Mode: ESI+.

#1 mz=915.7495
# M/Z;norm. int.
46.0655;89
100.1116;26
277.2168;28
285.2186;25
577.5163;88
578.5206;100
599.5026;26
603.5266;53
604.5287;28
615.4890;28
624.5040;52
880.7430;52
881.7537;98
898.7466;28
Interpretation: Low-mass fragments fit 100.1116 C6H14N+, 46.0655 C2H8N+.

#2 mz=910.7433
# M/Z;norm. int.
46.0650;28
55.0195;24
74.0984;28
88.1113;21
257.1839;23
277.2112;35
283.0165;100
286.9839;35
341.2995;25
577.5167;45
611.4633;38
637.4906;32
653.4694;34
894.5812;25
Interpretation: Low-mass fragments fit 88.1113 C5H14N+, 46.0650 C2H8N+.

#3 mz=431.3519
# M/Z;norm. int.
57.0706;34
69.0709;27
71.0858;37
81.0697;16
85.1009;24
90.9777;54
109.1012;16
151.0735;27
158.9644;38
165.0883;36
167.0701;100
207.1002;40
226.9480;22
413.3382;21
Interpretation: Ion formula probably C28H47O3+. This scan alone may not settle the call.

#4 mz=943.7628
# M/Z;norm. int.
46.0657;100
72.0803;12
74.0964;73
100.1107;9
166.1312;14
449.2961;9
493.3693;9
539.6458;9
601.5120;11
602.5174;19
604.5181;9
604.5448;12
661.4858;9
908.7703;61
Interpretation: Low-mass fragments fit 74.0964 C4H12N+, 72.0803 C4H10N+, 46.0657 C2H8N+.

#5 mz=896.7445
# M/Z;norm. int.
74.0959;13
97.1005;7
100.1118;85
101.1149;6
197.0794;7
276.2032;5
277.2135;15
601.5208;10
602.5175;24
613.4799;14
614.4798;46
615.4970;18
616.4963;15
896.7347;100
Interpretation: Low-mass fragments fit 100.1118 C6H14N+, 97.1005 C7H13+, 74.0959 C4H12N+.

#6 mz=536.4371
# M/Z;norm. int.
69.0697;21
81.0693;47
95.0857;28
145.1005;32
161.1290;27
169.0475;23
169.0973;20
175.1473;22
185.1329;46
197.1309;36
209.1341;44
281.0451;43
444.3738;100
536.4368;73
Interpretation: Low-mass fragments fit 169.0973 C8H13N2O2+, 145.1005 C11H13+, 95.0857 C7H11+, 81.0693 C6H9+, 69.0697 C5H9+.

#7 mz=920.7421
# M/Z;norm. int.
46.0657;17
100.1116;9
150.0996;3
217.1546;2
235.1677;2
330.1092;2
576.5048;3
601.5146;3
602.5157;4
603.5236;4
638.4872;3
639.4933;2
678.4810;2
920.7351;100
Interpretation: Low-mass fragments fit 100.1116 C6H14N+.

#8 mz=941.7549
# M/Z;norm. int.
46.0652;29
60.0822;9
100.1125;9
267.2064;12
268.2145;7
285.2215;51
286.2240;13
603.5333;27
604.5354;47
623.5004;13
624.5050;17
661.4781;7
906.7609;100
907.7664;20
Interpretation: Low-mass fragments fit 100.1125 C6H14N+, 46.0652 C2H8N+.

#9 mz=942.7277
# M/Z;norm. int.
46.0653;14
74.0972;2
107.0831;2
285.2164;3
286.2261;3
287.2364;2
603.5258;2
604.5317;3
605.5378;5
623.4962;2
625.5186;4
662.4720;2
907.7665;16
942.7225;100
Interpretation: Low-mass fragments fit 46.0653 C2H8N+.

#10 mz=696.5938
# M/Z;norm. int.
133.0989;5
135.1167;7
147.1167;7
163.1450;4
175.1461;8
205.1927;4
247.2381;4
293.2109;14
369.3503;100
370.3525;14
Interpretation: Low-mass fragments fit 147.1167 C11H15+, 135.1167 C10H15+.

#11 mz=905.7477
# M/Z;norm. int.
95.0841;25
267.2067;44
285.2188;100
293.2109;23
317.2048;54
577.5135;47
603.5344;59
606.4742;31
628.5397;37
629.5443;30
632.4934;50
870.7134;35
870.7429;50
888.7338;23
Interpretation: Unassigned.

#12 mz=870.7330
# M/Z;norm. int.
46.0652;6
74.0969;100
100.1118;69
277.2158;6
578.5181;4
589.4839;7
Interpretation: Low-mass fragments fit 100.1118 C6H14N+, 74.0969 C4H12N+, 46.0652 C2H8N+.

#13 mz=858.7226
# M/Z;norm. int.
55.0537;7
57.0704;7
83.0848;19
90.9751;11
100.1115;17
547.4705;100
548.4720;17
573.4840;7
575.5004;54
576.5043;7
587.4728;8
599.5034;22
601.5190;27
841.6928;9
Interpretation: Low-mass fragments fit 100.1115 C6H14N+, 83.0848 C6H11+, 57.0704 C4H9+, 55.0537 C4H7+.

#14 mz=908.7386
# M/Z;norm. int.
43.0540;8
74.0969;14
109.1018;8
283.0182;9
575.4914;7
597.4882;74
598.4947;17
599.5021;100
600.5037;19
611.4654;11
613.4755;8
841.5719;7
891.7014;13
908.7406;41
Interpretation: Low-mass fragments fit 74.0969 C4H12N+, 43.0540 C3H7+.

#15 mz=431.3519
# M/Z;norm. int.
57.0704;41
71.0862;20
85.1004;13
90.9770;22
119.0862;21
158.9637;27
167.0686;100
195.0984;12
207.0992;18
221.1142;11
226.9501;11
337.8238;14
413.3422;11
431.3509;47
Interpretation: Precursor loses H2O to 413.3422. Low-mass fragments fit 85.1004 C6H13+, 57.0704 C4H9+.

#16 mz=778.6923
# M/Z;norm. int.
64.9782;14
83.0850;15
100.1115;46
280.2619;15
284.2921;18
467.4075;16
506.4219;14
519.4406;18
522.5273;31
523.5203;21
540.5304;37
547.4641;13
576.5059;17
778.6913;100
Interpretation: Ion formula probably C48H92NO6+.

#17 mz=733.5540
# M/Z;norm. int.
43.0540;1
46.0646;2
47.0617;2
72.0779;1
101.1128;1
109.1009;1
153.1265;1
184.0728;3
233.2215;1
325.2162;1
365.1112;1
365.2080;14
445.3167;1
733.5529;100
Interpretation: Low-mass fragments fit 109.1009 C8H13+, 46.0646 C2H8N+.

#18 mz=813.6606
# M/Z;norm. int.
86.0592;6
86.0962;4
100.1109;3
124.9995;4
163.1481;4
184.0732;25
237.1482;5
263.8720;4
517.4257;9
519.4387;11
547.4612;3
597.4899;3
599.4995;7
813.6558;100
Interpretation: Low-mass fragments fit 163.1481 C12H19+, 86.0962 C5H12N+.

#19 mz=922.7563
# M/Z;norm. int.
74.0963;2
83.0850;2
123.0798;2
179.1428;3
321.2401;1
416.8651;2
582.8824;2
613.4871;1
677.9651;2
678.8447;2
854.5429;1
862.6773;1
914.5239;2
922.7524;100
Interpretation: Low-mass fragments fit 83.0850 C6H11+, 74.0963 C4H12N+.

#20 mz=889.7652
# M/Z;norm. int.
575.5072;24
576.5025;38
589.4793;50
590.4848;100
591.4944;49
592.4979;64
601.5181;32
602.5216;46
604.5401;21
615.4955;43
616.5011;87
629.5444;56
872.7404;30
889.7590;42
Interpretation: Precursor loses NH3 to 872.7404.

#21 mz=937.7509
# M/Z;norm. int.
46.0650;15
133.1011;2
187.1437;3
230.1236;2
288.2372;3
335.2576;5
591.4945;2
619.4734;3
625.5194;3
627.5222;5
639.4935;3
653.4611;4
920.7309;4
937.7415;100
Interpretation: Low-mass fragments fit 133.1011 C10H13+, 46.0650 C2H8N+.

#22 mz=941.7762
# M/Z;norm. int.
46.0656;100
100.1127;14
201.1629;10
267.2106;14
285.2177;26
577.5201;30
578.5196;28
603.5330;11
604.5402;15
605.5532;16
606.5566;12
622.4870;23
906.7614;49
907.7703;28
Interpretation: Low-mass fragments fit 46.0656 C2H8N+.

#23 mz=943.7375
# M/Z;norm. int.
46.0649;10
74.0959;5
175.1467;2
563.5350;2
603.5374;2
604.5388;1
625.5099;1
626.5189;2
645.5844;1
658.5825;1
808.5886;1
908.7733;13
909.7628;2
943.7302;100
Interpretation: Low-mass fragments fit 74.0959 C4H12N+, 46.0649 C2H8N+.

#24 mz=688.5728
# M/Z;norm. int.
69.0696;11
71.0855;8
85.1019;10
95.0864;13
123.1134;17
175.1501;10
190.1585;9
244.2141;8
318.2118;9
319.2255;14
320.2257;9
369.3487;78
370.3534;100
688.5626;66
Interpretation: Low-mass fragments fit 71.0855 C5H11+, 69.0696 C5H9+.

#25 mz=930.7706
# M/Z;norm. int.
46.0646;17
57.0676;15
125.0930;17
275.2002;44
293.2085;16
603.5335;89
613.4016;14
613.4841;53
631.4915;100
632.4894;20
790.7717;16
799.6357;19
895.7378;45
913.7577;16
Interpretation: C57H104NO8+; most likely C57H100O8 as [M+NH4]+. No structure assigned. Likely class: Glycerolipids. Estimated probability 0.94.
Assigned peaks: 275.2002 C18H27O2+; 603.5335 C39H71O4+; 631.4915 C39H67O6+; 632.4894 C38H66NO6+; 895.7378 C57H99O7+ (H2O + NH3 lost)

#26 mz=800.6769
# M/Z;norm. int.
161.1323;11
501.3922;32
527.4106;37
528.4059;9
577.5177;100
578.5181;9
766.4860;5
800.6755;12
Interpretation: Ion formula probably C50H90NO6+.
Assigned peaks: 161.1323 C12H17+; 501.3922 C32H53O4+; 577.5177 C37H69O4+; 800.6755 precursor

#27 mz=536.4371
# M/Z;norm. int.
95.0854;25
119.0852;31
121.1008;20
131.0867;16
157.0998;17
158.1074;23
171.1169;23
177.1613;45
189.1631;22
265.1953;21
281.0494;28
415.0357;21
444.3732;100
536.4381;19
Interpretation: Low-mass fragments fit 171.1169 C13H15+, 121.1008 C9H13+, 119.0852 C9H11+, 95.0854 C7H11+.

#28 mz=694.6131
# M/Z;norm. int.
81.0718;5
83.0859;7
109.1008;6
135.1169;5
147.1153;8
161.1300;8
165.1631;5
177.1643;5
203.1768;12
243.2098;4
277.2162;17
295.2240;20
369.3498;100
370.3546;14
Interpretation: C46H80NO3+; most likely C46H76O3 as [M+NH4]+. No structure assigned. Estimated probability 0.77.
Assigned peaks: 83.0859 C6H11+; 109.1008 C8H13+; 135.1169 C10H15+; 165.1631 C12H21+; 177.1643 C13H21+; 243.2098 C18H27+; 277.2162 C18H29O2+; 369.3498 C27H45+

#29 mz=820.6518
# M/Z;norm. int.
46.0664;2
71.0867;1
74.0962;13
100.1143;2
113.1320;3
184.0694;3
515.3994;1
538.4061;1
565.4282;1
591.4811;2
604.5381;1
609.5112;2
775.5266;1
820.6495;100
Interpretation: Low-mass fragments fit 113.1320 C8H17+, 74.0962 C4H12N+.

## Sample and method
Source: Homo sapiens
Acquired on: 6545 Q-TOF LC/MS
Project: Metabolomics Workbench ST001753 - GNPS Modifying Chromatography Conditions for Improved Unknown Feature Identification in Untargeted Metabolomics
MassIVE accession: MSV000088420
